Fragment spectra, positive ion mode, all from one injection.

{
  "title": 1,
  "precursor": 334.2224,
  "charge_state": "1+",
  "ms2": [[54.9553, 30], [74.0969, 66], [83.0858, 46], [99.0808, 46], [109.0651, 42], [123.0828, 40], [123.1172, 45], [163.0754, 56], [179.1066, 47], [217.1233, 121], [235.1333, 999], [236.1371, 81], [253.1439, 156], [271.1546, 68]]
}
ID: Tentative composition C16H32NO6+. Eluted at 109 s.
Peaks:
m/z 271.1546 C14H23O5+ (loss of C2H9NO)
m/z 253.1439 C14H21O4+ (loss of C2H11NO2)
m/z 235.1333 C14H19O3+ (loss of C2H13NO3)
m/z 217.1233 C14H17O2+ (loss of C2H15NO4)
m/z 179.1066 C11H15O2+ (loss of C5H17NO4)
m/z 163.0754 C10H11O2+ (loss of C6H21NO4)
m/z 123.1172 C9H15+
m/z 109.0651 C7H9O+
m/z 99.0808 C6H11O+
m/z 83.0858 C6H11+

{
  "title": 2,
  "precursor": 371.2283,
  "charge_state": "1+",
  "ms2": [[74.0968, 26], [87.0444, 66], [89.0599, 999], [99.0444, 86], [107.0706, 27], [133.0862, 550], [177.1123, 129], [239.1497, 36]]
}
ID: Likely Octaethylene glycol, OCCOCCOCCOCCOCCOCCOCCOCCO (C16H34O9, [M+H]+). Eluted at 109 s.
Possible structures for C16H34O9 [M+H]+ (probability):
Octaethylene glycol, OCCOCCOCCOCCOCCOCCOCCOCCO 0.73
none of these 0.27
Peaks:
m/z 177.1123 C8H17O4+ from *CCOCCOCCOCCO
m/z 133.0862 C6H13O3+ from *CCOCCOCCO
m/z 99.0444 C5H7O2+
m/z 89.0599 C4H9O2+ from *CCOCCO
m/z 87.0444 C4H7O2+

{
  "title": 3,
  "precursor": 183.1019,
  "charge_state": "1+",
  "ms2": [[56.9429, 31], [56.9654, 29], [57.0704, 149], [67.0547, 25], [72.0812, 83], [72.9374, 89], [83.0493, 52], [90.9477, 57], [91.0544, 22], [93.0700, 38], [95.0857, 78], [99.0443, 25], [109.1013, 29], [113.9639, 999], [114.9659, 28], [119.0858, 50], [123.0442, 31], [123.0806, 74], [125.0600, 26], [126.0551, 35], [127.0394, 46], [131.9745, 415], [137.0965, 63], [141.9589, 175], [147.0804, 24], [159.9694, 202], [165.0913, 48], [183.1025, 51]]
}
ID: Reads as inorganic or metal-containing ion. Eluted at 109 s.

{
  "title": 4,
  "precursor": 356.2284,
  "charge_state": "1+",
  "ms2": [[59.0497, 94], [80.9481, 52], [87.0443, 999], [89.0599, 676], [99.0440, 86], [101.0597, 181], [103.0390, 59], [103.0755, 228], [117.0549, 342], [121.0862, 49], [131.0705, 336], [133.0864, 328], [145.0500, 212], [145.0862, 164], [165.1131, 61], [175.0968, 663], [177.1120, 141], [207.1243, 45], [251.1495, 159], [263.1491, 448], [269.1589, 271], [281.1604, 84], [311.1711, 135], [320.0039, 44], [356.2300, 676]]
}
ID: Ion C15H34NO8+, likely [M+NH4]+ of C15H30O8; structure open. Eluted at 110 s.
Peaks:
m/z 356.2300 C15H34NO8+ precursor
m/z 311.1711 C13H27O8+ (loss of C2H7N)
m/z 281.1604 C12H25O7+ (loss of C3H9NO)
m/z 269.1589 C11H25O7+ (loss of C4H9NO)
m/z 263.1491 C12H23O6+ (loss of C3H11NO2)
m/z 251.1495 C11H23O6+ (loss of C4H11NO2)
m/z 207.1243 C9H19O5+ (loss of C6H15NO3)
m/z 177.1120 C8H17O4+ (loss of C7H17NO4)
m/z 175.0968 C8H15O4+ (loss of C7H19NO4)
m/z 165.1131 C7H17O4+ (loss of C8H17NO4)
m/z 145.0862 C7H13O3+
m/z 145.0500 C6H9O4+
m/z 133.0864 C6H13O3+
m/z 131.0705 C6H11O3+
m/z 121.0862 C5H13O3+
m/z 117.0549 C5H9O3+
m/z 103.0755 C5H11O2+
m/z 103.0390 C4H7O3+
m/z 101.0597 C5H9O2+
m/z 99.0440 C5H7O2+
m/z 89.0599 C4H9O2+
m/z 87.0443 C4H7O2+
m/z 59.0497 C3H7O+

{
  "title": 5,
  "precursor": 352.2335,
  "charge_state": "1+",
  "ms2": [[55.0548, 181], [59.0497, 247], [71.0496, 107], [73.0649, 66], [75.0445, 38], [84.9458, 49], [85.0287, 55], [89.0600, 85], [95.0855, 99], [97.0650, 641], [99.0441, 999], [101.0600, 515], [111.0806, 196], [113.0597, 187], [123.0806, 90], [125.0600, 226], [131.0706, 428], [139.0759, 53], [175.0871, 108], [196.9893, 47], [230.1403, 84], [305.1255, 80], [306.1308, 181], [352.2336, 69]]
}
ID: Ion C16H34NO7+, likely [M+NH4]+ of C16H30O7; structure open. Eluted at 110 s.
Peaks:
m/z 352.2336 C16H34NO7+ precursor
m/z 139.0759 C8H11O2+
m/z 131.0706 C6H11O3+
m/z 125.0600 C7H9O2+
m/z 123.0806 C8H11O+
m/z 113.0597 C6H9O2+
m/z 111.0806 C7H11O+
m/z 101.0600 C5H9O2+
m/z 99.0441 C5H7O2+
m/z 97.0650 C6H9O+
m/z 95.0855 C7H11+
m/z 89.0600 C4H9O2+
m/z 85.0287 C4H5O2+
m/z 73.0649 C4H9O+
m/z 71.0496 C4H7O+
m/z 59.0497 C3H7O+
m/z 55.0548 C4H7+

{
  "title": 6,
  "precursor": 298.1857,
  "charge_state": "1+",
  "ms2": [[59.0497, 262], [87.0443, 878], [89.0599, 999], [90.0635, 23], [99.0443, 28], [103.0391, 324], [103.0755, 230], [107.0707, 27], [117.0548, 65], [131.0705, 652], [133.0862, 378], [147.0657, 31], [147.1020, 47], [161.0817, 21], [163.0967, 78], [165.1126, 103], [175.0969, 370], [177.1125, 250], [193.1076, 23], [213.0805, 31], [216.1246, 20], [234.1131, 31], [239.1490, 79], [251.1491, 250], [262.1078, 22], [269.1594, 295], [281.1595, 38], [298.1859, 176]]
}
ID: Ion C12H28NO7+, likely [M+NH4]+ of C12H24O7; structure open. Eluted at 111 s.
Peaks:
m/z 298.1859 C12H28NO7+ precursor
m/z 269.1594 C11H25O7+ (loss of CH3N)
m/z 251.1491 C11H23O6+ (loss of CH5NO)
m/z 239.1490 C10H23O6+ (loss of C2H5NO)
m/z 177.1125 C8H17O4+ (loss of C4H11NO3)
m/z 165.1126 C7H17O4+ (loss of C5H11NO3)
m/z 163.0967 C7H15O4+ (loss of C5H13NO3)
m/z 147.1020 C7H15O3+ (loss of C5H13NO4)
m/z 133.0862 C6H13O3+ (loss of C6H15NO4)
m/z 131.0705 C6H11O3+ (loss of C6H17NO4)
m/z 117.0548 C5H9O3+ (loss of C7H19NO4)
m/z 103.0755 C5H11O2+ (loss of C7H17NO5)
m/z 103.0391 C4H7O3+ (loss of C8H21NO4)
m/z 89.0599 C4H9O2+
m/z 87.0443 C4H7O2+
m/z 59.0497 C3H7O+

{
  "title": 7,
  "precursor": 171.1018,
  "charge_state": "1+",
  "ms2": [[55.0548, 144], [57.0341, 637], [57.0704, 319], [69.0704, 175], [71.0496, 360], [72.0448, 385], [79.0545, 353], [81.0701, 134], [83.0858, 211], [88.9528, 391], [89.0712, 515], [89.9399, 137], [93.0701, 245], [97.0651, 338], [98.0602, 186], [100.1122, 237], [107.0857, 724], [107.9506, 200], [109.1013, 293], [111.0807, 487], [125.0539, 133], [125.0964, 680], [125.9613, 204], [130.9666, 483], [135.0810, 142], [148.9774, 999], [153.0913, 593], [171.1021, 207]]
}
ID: Ion C9H15O3+, likely [M+H]+ of C9H14O3; structure open. Eluted at 111 s.
Peaks:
m/z 171.1021 C9H15O3+ precursor
m/z 153.0913 C9H13O2+ (loss of H2O)
m/z 135.0810 C9H11O+ (loss of 2 H2O)
m/z 125.0964 C8H13O+ (loss of CH2O2)
m/z 111.0807 C7H11O+ (loss of C2H4O2)
m/z 109.1013 C8H13+ (loss of CH2O3)
m/z 107.0857 C8H11+ (loss of CH2O2 + H2O)
m/z 97.0651 C6H9O+ (loss of C3H6O2)
m/z 93.0701 C7H9+ (loss of C2H6O3)
m/z 83.0858 C6H11+ (loss of C3H4O3)
m/z 81.0701 C6H9+ (loss of C3H6O3)
m/z 79.0545 C6H7+ (loss of C3H8O3)
m/z 71.0496 C4H7O+ (loss of C5H8O2)
m/z 69.0704 C5H9+ (loss of C4H6O3)
m/z 57.0704 C4H9+ (loss of C5H6O3)
m/z 57.0341 C3H5O+ (loss of C6H10O2)
m/z 55.0548 C4H7+ (loss of C5H8O3)

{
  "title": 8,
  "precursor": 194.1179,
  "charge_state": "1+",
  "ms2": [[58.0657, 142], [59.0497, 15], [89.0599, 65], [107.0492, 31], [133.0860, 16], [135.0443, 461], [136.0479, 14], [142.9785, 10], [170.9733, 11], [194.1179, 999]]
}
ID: Ion C11H16NO2+, likely [M]+ of C11H16NO2; structure open. Eluted at 111 s.
Possible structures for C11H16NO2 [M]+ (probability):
(4-carboxyphenyl)methyl-trimethylazanium, C[N+](C)(C)Cc1ccc(C(=O)O)cc1 0.57
(3-carboxyphenyl)methyl-trimethylazanium, C[N+](C)(C)Cc1cccc(C(=O)O)c1 0.06
none of these 0.37
Peaks:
m/z 194.1179 C11H16NO2+ precursor
m/z 135.0443 C8H7O2+ (loss of C3H9N)
m/z 107.0492 C7H7O+ (loss of C4H9NO)
m/z 58.0657 C3H8N+ (loss of C8H8O2)

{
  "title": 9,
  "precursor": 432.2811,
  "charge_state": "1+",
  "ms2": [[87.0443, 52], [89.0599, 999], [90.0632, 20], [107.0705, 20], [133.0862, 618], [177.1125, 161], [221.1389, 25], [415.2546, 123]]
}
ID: Likely Nonaethylene glycol, OCCOCCOCCOCCOCCOCCOCCOCCOCCO (C18H38O10, [M+NH4]+). Eluted at 112 s.
Possible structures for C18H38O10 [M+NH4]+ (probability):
Nonaethylene glycol, OCCOCCOCCOCCOCCOCCOCCOCCOCCO 0.88
none of these 0.12
Peaks:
m/z 415.2546 C18H39O10+ (loss of NH3)
m/z 177.1125 C8H17O4+ from *CCOCCOCCOCCO
m/z 133.0862 C6H13O3+ from *CCOCCOCCO
m/z 89.0599 C4H9O2+ from *CCOCCO
m/z 87.0443 C4H7O2+

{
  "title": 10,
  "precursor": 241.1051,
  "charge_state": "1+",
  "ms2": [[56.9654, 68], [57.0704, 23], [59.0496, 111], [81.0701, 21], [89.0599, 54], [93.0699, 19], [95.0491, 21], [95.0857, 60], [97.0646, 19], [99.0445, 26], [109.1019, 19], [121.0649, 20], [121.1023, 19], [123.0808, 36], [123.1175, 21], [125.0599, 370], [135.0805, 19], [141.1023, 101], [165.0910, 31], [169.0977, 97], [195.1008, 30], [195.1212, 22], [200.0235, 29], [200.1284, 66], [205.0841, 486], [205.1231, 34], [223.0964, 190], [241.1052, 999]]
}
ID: Tentative composition C10H18NaO5+. This ion alone may not settle the call. Eluted at 112 s.
Peaks:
m/z 241.1052 C10H18NaO5+ precursor
m/z 165.0910 C10H13O2+ (loss of H5NaO3)
m/z 125.0599 C7H9O2+ (loss of C3H9NaO3)
m/z 123.1175 C9H15+ (loss of CH3NaO5)
m/z 123.0808 C8H11O+ (loss of C2H7NaO4)
m/z 121.0649 C8H9O+ (loss of C2H9NaO4)
m/z 109.1019 C8H13+ (loss of C2H5NaO5)
m/z 99.0445 C5H7O2+ (loss of C5H11NaO3)
m/z 95.0857 C7H11+ (loss of C3H7NaO5)
m/z 95.0491 C6H7O+ (loss of C4H11NaO4)
m/z 89.0599 C4H9O2+ (loss of C6H9NaO3)
m/z 81.0701 C6H9+ (loss of C4H9NaO5)
m/z 59.0496 C3H7O+ (loss of C7H11NaO4)
m/z 57.0704 C4H9+ (loss of C6H9NaO5)

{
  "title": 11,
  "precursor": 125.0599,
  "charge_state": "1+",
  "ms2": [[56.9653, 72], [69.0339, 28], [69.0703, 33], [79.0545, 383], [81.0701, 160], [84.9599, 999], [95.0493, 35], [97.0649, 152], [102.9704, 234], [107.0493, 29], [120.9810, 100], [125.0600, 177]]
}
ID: Tentative composition C7H9O2+. Some main peaks are unassigned, so the spectrum may be mixed. Eluted at 113 s.

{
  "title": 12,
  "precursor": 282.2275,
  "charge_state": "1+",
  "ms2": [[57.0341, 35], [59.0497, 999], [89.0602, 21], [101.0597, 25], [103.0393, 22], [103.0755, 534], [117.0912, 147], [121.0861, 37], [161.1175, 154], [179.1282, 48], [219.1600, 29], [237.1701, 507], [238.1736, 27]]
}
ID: Tentative composition C13H32NO5+. Eluted at 113 s.
Peaks:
m/z 237.1701 C11H25O5+ (loss of C2H7N)
m/z 179.1282 C8H19O4+ (loss of C5H13NO)
m/z 117.0912 C6H13O2+ (loss of C7H19NO3)
m/z 103.0755 C5H11O2+ (loss of C8H21NO3)
m/z 59.0497 C3H7O+

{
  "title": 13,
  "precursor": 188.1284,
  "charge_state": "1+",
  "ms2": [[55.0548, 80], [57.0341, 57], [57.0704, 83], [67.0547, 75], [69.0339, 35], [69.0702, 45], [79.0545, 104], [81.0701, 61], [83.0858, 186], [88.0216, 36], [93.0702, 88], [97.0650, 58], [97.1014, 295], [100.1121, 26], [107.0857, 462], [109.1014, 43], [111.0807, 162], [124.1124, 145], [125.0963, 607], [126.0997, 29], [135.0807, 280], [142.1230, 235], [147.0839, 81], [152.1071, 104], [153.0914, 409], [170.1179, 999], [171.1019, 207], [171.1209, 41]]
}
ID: Tentatively 9-amino-9-oxononanoic acid, NC(=O)CCCCCCCC(=O)O (C9H17NO3, [M+H]+). Eluted at 114 s.
Possible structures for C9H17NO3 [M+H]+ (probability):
9-amino-9-oxononanoic acid, NC(=O)CCCCCCCC(=O)O 0.52
8-amino-7-oxononanoic acid, CC(N)C(=O)CCCCCC(=O)O 0.07
8-amino-2-methyl-8-oxooctanoic acid, CC(CCCCCC(N)=O)C(=O)O 0.05
none of these 0.36
Peaks:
m/z 171.1019 C9H15O3+ (loss of NH3)
m/z 170.1179 C9H16NO2+ (loss of H2O)
m/z 153.0914 C9H13O2+ (loss of H2O + NH3)
m/z 152.1071 C9H14NO+ (loss of 2 H2O)
m/z 142.1230 C8H16NO+ (loss of CH2O2)
m/z 135.0807 C9H11O+ (loss of 2 H2O + NH3)
m/z 125.0963 C8H13O+ (loss of CH5NO2)
m/z 124.1124 C8H14N+ (loss of CH2O2 + H2O)
m/z 111.0807 C7H11O+ (loss of C2H7NO2)
m/z 109.1014 C8H13+ (loss of CH5NO3)
m/z 107.0857 C8H11+ (loss of CH7NO3)
m/z 97.1014 C7H13+ (loss of C2H5NO3)
m/z 97.0650 C6H9O+ (loss of C3H9NO2)
m/z 93.0702 C7H9+ (loss of C2H9NO3)
m/z 83.0858 C6H11+ (loss of C3H7NO3)
m/z 81.0701 C6H9+ (loss of C3H9NO3)
m/z 79.0545 C6H7+ (loss of C3H11NO3)
m/z 69.0702 C5H9+ (loss of C4H9NO3)
m/z 67.0547 C5H7+ (loss of C4H11NO3)
m/z 57.0704 C4H9+ (loss of C5H9NO3)
m/z 57.0341 C3H5O+ (loss of C6H13NO2)
m/z 55.0548 C4H7+ (loss of C5H11NO3)

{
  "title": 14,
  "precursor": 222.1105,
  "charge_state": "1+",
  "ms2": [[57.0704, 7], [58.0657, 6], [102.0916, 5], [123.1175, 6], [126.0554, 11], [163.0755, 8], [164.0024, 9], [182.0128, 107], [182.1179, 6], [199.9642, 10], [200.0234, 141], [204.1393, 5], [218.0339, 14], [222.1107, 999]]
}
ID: The ion is C10H17NNaO3+. This ion alone may not settle the call. Eluted at 115 s.

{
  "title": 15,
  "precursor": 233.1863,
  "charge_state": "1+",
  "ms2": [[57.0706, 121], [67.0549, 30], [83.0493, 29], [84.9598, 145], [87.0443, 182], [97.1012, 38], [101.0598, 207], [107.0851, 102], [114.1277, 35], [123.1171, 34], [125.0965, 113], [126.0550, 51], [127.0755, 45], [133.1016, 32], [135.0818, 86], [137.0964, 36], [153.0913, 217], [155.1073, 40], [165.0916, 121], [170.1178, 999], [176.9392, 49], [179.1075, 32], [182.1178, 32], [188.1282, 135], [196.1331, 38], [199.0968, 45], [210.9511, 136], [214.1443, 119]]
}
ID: Tentative composition C11H25N2O3+. Eluted at 115 s.
Peaks:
m/z 188.1282 C9H18NO3+ (loss of C2H7N)
m/z 170.1178 C9H16NO2+ (loss of C2H9NO)
m/z 127.0755 C7H11O2+ (loss of C4H14N2O)
m/z 126.0550 C6H8NO2+ (loss of C5H17NO)
m/z 125.0965 C8H13O+ (loss of C3H12N2O2)
m/z 107.0851 C8H11+ (loss of C3H14N2O3)
m/z 101.0598 C5H9O2+ (loss of C6H16N2O)
m/z 87.0443 C4H7O2+ (loss of C7H18N2O)
m/z 57.0706 C4H9+ (loss of C7H16N2O3)

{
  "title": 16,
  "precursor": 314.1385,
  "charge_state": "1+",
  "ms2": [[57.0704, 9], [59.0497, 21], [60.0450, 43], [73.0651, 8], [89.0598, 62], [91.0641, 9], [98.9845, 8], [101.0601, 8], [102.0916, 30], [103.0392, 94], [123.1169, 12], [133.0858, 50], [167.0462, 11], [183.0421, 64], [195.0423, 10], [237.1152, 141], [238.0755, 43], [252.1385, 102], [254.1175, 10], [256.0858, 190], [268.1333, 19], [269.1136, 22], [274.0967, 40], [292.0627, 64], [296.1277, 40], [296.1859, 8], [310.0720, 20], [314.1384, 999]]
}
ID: Tentative composition C18H20NO4+. Eluted at 115 s.
Peaks:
m/z 314.1384 C18H20NO4+ precursor
m/z 296.1277 C18H18NO3+ (loss of H2O)
m/z 268.1333 C17H18NO2+ (loss of CH2O2)
m/z 254.1175 C16H16NO2+ (loss of C2H4O2)
m/z 252.1385 C17H18NO+ (loss of CH2O3)
m/z 237.1152 C16H15NO+•
m/z 123.1169 C9H15+ (loss of C9H5NO4)
m/z 103.0392 C4H7O3+
m/z 102.0916 C5H12NO+
m/z 101.0601 C5H9O2+
m/z 73.0651 C4H9O+
m/z 60.0450 C2H6NO+
m/z 59.0497 C3H7O+
m/z 57.0704 C4H9+

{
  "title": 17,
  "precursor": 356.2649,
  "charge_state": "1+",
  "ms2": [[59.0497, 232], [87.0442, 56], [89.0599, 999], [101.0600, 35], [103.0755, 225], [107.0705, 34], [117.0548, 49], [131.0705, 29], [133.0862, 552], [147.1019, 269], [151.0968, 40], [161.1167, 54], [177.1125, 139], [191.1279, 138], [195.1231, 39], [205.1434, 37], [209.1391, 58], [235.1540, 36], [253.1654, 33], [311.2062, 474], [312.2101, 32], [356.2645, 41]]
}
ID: Tentative composition C16H38NO7+. Eluted at 116 s.
Peaks:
m/z 356.2645 C16H38NO7+ precursor
m/z 311.2062 C14H31O7+ (loss of C2H7N)
m/z 209.1391 C9H21O5+ (loss of C7H17NO2)
m/z 191.1279 C9H19O4+ (loss of C7H19NO3)
m/z 177.1125 C8H17O4+ (loss of C8H21NO3)
m/z 161.1167 C8H17O3+ (loss of C8H21NO4)
m/z 147.1019 C7H15O3+
m/z 133.0862 C6H13O3+
m/z 117.0548 C5H9O3+
m/z 103.0755 C5H11O2+
m/z 89.0599 C4H9O2+
m/z 87.0442 C4H7O2+
m/z 59.0497 C3H7O+

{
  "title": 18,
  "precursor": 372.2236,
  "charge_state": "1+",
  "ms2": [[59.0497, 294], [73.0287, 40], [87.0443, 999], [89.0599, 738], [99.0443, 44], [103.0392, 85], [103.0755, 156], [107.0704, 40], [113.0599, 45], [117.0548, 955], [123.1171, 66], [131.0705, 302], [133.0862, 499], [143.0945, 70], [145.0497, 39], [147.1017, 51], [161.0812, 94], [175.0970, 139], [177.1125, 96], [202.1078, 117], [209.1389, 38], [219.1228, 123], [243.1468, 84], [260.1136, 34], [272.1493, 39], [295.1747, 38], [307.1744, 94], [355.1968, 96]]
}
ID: Ion C15H34NO9+, likely [M+NH4]+ of C15H30O9; structure open. Eluted at 118 s.
Possible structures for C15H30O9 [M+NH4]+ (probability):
O=C(O)CCOCCOCCOCCOCCOCCOCCO 0.12
CC(=O)OCCOCCOCCOCCOCCOCCOCO (in silico) 0.05
CC(=O)OCOCCOCCOCCOCCOCCOCCO (in silico) 0.04
none of these 0.79
Peaks:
m/z 355.1968 C15H31O9+ (loss of NH3)
m/z 307.1744 C14H27O7+ (loss of CH7NO2)
m/z 202.1078 C9H16NO4+ (loss of C6H18O5)
m/z 177.1125 C8H17O4+ (loss of C7H17NO5)
m/z 175.0970 C8H15O4+ (loss of C7H19NO5)
m/z 161.0812 C7H13O4+
m/z 147.1017 C7H15O3+
m/z 133.0862 C6H13O3+
m/z 131.0705 C6H11O3+
m/z 123.1171 C9H15+
m/z 117.0548 C5H9O3+
m/z 113.0599 C6H9O2+
m/z 107.0704 C4H11O3+
m/z 103.0755 C5H11O2+
m/z 103.0392 C4H7O3+
m/z 99.0443 C5H7O2+
m/z 89.0599 C4H9O2+
m/z 87.0443 C4H7O2+
m/z 73.0287 C3H5O2+
m/z 59.0497 C3H7O+

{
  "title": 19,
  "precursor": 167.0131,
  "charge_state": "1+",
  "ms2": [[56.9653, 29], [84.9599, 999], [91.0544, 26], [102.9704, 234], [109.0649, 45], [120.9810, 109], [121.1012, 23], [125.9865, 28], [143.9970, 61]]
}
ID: Reads as inorganic or metal-containing ion. Eluted at 118 s.

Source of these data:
Source given for the study: environmental samples
Instrument: Q Exactive
Preparation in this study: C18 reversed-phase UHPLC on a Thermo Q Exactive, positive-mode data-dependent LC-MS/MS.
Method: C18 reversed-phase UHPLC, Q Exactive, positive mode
Project: EMP 500 Metabolomics
MassIVE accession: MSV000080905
